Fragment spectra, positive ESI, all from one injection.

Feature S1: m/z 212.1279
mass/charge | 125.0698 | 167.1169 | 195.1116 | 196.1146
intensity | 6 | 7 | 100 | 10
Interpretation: Best ion formula, uncertain: C11H18NO3+. This ion alone may not settle the call. Much of the strong signal is not assigned to this ion. RT = 0.6 min

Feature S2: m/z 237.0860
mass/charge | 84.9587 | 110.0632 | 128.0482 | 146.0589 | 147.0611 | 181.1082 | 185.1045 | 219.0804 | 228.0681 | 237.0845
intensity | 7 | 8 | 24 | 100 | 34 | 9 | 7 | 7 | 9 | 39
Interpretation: Ion formula C11H13N2O4+; adduct and structure open. This scan alone may not settle the call. RT = 0.6 min

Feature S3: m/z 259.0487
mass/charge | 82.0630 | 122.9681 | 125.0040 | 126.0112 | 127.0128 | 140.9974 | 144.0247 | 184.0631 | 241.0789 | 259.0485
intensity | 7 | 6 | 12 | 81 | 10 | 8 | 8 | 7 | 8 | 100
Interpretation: Likely formula C8H10N4O4S ([M+H]+, ion C8H11N4O4S+). This scan alone may not settle the call. RT = 0.6 min.
Possible structures for C8H10N4O4S [M+H]+ (probability): CON=C(C(=O)NCC(=O)O)c1csc(N)n1 (in silico), p=0.14; none of these, p=0.86

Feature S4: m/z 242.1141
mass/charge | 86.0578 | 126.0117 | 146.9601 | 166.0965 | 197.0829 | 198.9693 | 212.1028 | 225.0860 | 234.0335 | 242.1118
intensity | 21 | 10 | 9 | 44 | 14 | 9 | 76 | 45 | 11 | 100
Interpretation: Losses from the precursor: NH3 to 225.0860, CH2O to 212.1028. Small ions: 166.0965 C8H12N3O+. Ranked ion formulas (unconfirmed): C10H16N3O4+ (score 0.61, explains 38%). If right, neutral C10H15N3O4, [M+H]+. RT = 0.7 min

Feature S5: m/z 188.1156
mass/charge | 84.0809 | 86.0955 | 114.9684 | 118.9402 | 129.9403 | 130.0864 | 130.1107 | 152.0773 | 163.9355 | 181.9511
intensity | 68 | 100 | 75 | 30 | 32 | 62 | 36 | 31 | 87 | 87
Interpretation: Small ions: 130.0864 C6H12NO2+, 86.0955 C5H12N+, 84.0809 C5H10N+. Commonly read as 86.0955 (leucine or isoleucine immonium), 84.0809 (lysine or pipecolate immonium), though other structures fit. RT = 0.7 min

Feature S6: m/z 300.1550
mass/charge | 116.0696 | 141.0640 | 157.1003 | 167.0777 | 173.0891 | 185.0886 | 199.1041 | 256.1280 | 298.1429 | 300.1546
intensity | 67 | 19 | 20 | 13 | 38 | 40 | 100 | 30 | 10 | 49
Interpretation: Small ions: 157.1003 C12H13+, 116.0696 C5H10NO2+. RT = 0.8 min

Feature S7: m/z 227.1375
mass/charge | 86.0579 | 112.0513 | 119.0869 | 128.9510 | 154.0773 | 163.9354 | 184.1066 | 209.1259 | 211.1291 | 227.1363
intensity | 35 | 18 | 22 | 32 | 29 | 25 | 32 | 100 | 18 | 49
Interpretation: Losses from the precursor: H2O to 209.1259. RT = 0.8 min

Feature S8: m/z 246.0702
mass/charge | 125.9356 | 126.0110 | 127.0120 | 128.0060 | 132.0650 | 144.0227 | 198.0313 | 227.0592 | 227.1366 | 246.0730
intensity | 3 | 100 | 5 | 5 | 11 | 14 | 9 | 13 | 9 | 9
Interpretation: Small ions: 132.0650 C5H10NO3+. Ranked ion formulas (unconfirmed): C12H12N3OS+ (score 0.14, explains 31%). RT = 0.8 min

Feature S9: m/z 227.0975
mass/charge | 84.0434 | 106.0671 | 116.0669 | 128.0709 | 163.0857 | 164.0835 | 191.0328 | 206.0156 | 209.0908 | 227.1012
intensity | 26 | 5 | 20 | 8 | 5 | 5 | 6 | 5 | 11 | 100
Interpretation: Small ions: 84.0434 C4H6NO+. Commonly read as 84.0434 (glutamate or glutamine fragment), though other structures fit. RT = 1.5 min

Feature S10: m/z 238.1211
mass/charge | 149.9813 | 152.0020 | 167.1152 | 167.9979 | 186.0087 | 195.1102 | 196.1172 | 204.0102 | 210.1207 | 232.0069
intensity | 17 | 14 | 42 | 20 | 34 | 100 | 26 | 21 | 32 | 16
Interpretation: No annotation. RT = 1.5 min

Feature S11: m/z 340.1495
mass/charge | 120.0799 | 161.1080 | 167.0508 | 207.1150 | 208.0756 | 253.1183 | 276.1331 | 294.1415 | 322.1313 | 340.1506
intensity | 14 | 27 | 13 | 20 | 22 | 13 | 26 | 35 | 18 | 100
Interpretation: Losses from the precursor: CH2O2 + H2O to 276.1331. Small ions: 120.0799 C8H10N+. Commonly read as 120.0799 (phenylalanine immonium), though other structures fit. RT = 2.2 min

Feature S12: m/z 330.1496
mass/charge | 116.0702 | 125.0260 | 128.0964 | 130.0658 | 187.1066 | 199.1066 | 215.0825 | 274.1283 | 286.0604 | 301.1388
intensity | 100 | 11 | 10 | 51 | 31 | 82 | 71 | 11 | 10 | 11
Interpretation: Small ions: 116.0702 C5H10NO2+. RT = 2.2 min

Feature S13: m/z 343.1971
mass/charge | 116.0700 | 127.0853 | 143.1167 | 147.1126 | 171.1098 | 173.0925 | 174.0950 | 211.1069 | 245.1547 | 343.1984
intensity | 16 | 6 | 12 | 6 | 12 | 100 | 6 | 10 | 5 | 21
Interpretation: Best ion formula, uncertain: C15H27N4O5+. This scan alone may not settle the call. RT = 2.2 min

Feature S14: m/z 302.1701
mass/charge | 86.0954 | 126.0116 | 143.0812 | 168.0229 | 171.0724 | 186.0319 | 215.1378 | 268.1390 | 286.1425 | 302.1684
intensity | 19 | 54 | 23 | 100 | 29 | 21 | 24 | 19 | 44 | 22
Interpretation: Ion formula C13H24N3O5+; adduct and structure open. This scan alone may not settle the call. RT = 2.3 min

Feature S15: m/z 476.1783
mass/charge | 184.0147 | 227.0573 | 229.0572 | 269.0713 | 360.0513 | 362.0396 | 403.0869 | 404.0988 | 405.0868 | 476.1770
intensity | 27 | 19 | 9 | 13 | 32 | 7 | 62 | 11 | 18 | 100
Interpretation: Likely formula C20H30ClN3O8 ([M+H]+, ion C20H31ClN3O8+). RT = 2.3 min.
Possible structures for C20H30ClN3O8 [M+H]+ (probability): Metoclopramide N4-glucuronide, CCN(CC)CCNC(=O)c1cc(Cl)c(NC2OC(C(=O)O)C(O)C(O)C2O)cc1OC, p=0.48; none of these, p=0.52

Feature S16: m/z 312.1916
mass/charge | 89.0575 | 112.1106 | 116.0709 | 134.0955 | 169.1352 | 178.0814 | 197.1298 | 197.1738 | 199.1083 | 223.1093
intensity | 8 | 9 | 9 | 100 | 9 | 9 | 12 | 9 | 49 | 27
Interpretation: Small ions: 134.0955 C9H12N+, 116.0709 C5H10NO2+. RT = 2.4 min

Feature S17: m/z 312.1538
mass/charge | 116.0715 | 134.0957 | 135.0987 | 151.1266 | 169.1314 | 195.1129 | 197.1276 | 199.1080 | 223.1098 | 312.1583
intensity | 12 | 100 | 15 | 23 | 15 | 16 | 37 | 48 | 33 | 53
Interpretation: Small ions: 134.0957 C9H12N+. RT = 2.4 min

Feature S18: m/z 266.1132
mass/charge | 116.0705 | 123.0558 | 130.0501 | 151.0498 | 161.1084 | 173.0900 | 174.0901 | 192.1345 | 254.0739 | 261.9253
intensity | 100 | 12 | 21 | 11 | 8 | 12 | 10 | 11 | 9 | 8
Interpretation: Best ion formula, uncertain: C12H16N3O4+. RT = 2.4 min

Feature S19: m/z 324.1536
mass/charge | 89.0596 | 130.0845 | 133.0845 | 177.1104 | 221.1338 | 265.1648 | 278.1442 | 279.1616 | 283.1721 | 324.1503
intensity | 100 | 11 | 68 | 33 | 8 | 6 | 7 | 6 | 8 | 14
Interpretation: Small ions: 89.0596 C4H9O2+. Commonly read as 89.0596 (polyethylene glycol unit), though other structures fit. Ranked ion formulas (unconfirmed): C15H22N3O5+ (score 0.20, explains 54%). RT = 2.5 min

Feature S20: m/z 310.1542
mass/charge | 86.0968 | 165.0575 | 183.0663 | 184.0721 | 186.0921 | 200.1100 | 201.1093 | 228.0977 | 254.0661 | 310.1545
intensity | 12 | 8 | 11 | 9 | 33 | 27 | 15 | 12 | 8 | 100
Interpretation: Likely formula C18H19N3O2 ([M+H]+, ion C18H20N3O2+). RT = 2.7 min

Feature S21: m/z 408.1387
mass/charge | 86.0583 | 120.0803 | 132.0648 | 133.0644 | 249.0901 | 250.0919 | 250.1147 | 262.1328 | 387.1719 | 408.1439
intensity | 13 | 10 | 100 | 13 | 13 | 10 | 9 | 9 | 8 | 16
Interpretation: Small ions: 132.0648 C5H10NO3+, 120.0803 C8H10N+. RT = 2.8 min

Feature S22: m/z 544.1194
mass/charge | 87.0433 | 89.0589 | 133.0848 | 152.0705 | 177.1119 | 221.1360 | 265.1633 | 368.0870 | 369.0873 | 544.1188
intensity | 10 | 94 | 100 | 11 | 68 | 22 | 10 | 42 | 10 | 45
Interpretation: Losses from the precursor: C6H8O6 to 368.0870. Tentatively COc1ccnc(CSc2nc3cc(OC(F)F)ccc3n2C2OC(C(=O)O)C(O)C(O)C2O)c1OC or a related isomer (C22H23F2N3O9S, [M+H]+). RT = 3.0 min.
Possible structures for C22H23F2N3O9S [M+H]+ (probability): COc1ccnc(CSc2nc3cc(OC(F)F)ccc3n2C2OC(C(=O)O)C(O)C(O)C2O)c1OC, p=0.35; COc1ccnc(CSc2nc3ccc(OC(F)F)cc3n2C2OC(C(=O)O)C(O)C(O)C2O)c1OC (in silico), p=0.05; none of these, p=0.60

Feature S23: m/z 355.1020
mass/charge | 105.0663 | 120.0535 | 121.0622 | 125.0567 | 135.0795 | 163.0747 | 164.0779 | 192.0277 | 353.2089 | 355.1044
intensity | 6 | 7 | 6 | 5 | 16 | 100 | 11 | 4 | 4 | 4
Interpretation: Likely formula C16H18O9 ([M+H]+, ion C16H19O9+). RT = 3.1 min

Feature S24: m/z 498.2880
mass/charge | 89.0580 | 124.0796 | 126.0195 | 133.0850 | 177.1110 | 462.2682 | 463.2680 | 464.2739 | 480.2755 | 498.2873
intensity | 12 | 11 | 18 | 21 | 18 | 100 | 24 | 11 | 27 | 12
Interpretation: Losses from the precursor: H2O to 480.2755. Ion formula C26H44NO6S+; adduct and structure open. RT = 3.9 min

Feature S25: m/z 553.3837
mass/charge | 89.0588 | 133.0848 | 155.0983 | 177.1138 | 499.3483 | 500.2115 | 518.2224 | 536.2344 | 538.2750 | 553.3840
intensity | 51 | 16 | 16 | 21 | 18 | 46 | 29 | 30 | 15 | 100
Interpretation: Losses from the precursor: 3 H2O to 499.3483. Small ions: 89.0588 C4H9O2+. Commonly read as 89.0588 (polyethylene glycol unit), though other structures fit. RT = 4.0 min

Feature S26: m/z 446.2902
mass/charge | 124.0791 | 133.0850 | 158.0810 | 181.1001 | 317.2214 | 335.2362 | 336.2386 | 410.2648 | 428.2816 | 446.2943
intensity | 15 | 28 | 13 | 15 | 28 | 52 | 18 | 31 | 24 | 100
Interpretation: Small ions: 158.0810 C7H12NO3+. RT = 4.1 min

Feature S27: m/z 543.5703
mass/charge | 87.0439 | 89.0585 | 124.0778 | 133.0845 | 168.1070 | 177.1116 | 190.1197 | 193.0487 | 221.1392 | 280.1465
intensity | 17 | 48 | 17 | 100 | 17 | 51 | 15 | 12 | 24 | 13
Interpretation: Small ions: 89.0585 C4H9O2+, 87.0439 C4H7O2+. Commonly read as 89.0585 (polyethylene glycol unit), though other structures fit. RT = 4.2 min

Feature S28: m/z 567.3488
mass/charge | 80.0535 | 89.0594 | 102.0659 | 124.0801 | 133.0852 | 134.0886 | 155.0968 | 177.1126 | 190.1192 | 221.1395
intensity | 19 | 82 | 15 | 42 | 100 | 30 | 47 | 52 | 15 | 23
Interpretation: Small ions: 89.0594 C4H9O2+. Commonly read as 89.0594 (polyethylene glycol unit), though other structures fit. RT = 4.2 min

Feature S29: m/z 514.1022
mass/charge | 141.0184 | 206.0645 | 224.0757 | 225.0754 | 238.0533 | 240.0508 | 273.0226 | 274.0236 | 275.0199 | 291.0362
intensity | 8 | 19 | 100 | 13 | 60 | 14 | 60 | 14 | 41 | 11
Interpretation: Small ions: 141.0184 C6H5O4+. RT = 4.3 min

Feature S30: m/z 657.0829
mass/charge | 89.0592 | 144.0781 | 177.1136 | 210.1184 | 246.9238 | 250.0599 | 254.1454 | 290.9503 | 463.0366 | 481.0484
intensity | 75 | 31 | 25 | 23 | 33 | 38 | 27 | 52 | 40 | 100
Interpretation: Losses from the precursor: C6H8O6 to 481.0484. Small ions: 89.0592 C4H9O2+. Commonly read as 89.0592 (polyethylene glycol unit), though other structures fit. RT = 4.4 min

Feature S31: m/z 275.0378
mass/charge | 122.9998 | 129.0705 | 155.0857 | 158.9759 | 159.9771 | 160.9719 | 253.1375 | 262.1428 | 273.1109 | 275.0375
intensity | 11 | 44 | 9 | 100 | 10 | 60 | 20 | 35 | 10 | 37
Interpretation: Best ion formula, uncertain: C16H13Cl2+. This scan alone may not settle the call. RT = 4.4 min

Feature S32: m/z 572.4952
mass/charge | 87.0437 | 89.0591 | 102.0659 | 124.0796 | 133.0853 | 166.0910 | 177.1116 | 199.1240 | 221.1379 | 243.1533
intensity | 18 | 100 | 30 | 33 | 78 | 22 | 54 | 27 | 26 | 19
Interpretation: Small ions: 133.0853 C6H13O3+, 89.0591 C4H9O2+, 87.0437 C4H7O2+. Commonly read as 133.0853 (polyethylene glycol unit), 89.0591 (polyethylene glycol unit), though other structures fit. RT = 4.6 min

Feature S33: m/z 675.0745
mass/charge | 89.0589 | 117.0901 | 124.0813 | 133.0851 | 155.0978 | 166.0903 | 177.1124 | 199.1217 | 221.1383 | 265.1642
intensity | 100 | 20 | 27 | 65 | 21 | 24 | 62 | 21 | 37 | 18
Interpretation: Small ions: 89.0589 C4H9O2+. Commonly read as 89.0589 (polyethylene glycol unit), though other structures fit. RT = 4.6 min

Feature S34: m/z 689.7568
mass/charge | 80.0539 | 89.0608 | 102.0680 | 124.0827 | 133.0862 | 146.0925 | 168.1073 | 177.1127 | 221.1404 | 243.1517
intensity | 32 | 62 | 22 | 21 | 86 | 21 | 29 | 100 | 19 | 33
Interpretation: Small ions: 133.0862 C6H13O3+. Commonly read as 133.0862 (polyethylene glycol unit), though other structures fit. RT = 4.6 min

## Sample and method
Sample origin: Homo sapiens
MS platform: maXis impact HD
Preparation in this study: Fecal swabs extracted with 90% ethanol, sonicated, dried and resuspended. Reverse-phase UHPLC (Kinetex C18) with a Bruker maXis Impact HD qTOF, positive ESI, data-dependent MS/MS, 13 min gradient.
Extract: 90% ethanol-water
Method: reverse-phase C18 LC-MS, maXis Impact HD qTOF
Material: stool (fecal swab)
Title: American Gut Phase 1 - Metabolomics
Accession: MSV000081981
